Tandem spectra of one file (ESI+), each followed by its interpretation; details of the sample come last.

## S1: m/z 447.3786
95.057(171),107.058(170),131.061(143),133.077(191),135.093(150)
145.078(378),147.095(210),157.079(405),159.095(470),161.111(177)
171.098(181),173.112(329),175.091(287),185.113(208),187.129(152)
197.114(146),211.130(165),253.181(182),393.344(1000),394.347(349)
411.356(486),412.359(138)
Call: Neutral losses: 2 H2O to 411.356. Small ions: 131.061 C8H7N2+. Formula: undetermined. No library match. RT 7.0 min.

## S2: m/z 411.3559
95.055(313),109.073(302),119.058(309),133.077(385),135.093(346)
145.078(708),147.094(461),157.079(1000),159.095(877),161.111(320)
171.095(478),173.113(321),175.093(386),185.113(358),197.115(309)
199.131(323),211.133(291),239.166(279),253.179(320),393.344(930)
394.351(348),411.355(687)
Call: Neutral losses: H2O to 393.344. Formula: undetermined. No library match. RT 7.0 min.

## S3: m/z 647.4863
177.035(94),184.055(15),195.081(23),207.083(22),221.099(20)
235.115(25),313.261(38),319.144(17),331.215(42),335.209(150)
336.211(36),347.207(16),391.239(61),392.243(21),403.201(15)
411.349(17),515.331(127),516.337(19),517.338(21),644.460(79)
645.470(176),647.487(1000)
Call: Formula: undetermined. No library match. RT 7.1 min.

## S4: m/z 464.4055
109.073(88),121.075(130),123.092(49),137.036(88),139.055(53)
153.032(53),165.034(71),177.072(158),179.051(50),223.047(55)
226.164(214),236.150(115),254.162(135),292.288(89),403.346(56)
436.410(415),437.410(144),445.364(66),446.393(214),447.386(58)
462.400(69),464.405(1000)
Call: Neutral losses: H2O to 446.393, CO to 436.410. Small ions: 139.055 C11H7+. Formula: undetermined. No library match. RT 7.2 min.

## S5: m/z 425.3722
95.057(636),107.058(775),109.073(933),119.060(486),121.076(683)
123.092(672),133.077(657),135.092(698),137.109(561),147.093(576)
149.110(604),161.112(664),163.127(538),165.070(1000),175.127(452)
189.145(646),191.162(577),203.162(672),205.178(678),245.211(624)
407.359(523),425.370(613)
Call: Small ions: 165.070 C13H9+, 135.092 C8H11N2+, 133.077 C8H9N2+, 123.092 C7H11N2+, 121.076 C7H9N2+, 119.060 C7H7N2+. Formula: undetermined. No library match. RT 7.4 min.

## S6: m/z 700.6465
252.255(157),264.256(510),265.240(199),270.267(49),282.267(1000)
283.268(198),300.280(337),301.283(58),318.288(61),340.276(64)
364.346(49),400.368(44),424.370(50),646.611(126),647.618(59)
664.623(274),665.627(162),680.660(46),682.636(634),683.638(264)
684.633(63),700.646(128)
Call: Best ion formula, uncertain: C42H86NO6+. This scan alone may not settle the call. RT 7.4 min.

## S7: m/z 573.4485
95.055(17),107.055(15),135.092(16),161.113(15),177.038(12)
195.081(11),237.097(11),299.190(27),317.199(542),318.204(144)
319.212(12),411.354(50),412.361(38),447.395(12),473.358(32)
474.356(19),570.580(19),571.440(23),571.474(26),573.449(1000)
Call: Tentative formulas, best first: C31H61N2O7+, score 0.11. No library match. RT 7.6 min.

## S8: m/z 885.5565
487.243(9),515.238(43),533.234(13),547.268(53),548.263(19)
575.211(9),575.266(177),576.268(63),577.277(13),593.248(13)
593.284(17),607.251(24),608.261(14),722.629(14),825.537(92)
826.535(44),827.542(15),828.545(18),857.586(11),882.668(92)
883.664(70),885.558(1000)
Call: Best ion formula, uncertain: C55H73N4O6+. This scan alone may not settle the call. RT 7.7 min.

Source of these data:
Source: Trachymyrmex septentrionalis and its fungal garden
Mass spectrometer: impact HD
Chamber: top
Material: fungus garden
Latitude and longitude as deposited: 34.69 N, 78.62 W
Extract: dichloromethane:methanol 2:1
Project: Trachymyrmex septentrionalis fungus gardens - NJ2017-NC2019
Keywords: Trachymyrmex septentrionalis, Fungus garden, Fungus-growing ants
Repository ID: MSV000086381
